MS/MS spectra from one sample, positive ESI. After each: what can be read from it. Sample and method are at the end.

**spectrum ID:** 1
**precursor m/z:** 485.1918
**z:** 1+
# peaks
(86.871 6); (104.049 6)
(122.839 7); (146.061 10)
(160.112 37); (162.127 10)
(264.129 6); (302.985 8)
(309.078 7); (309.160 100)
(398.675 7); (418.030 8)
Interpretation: Mass differences fit C6H8O6 to 309.160. By mass alone: 162.127 C11H16N+, 160.112 C11H14N+, 104.049 C7H6N+. Elutes at 3.9 min.

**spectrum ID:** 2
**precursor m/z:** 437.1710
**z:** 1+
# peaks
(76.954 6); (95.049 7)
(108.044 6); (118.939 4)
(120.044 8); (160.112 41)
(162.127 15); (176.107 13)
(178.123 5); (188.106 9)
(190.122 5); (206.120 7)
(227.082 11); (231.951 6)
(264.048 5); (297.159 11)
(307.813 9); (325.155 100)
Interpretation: Formula candidates: C24H25N2O6+ 0.65. If right, neutral C24H24N2O6, [M+H]+. Assuming C24H25N2O6+: fragments: 325.155 C19H21N2O3+, 297.159 C18H21N2O2+, 227.082 C13H11N2O2+, 190.122 C12H16NO+, 188.106 C12H14NO+, 178.123 C11H16NO+, 176.107 C11H14NO+, 162.127 C11H16N+, 160.112 C11H14N+, 120.044 C7H6NO+, 108.044 C6H6NO+, 95.049 C6H7O+. Elutes at 4.0 min.

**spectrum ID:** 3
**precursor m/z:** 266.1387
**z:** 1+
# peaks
(57.071 15) C4H9+; (76.952 5)
(85.065 32) C5H9O+; (94.066 100) C6H8N+
(194.233 3); (206.118 12) C12H16NO2+ (loss of C2H4O2)
(266.139 14) C14H20NO4+ precursor
Interpretation: Ion formula probably C14H20NO4+. Confidence 0.88. Elutes at 4.2 min.

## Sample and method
Sample origin: Homo sapiens
MS platform: Q Exactive
Sample metadata: time: visit T3; treatment: anti-inflammatory diet; clinical group: rheumatoid arthritis; method: C18 reverse phase, ESI positive, Q Exactive; material: blood plasma; extract: methanol-water (1:1)
Dataset: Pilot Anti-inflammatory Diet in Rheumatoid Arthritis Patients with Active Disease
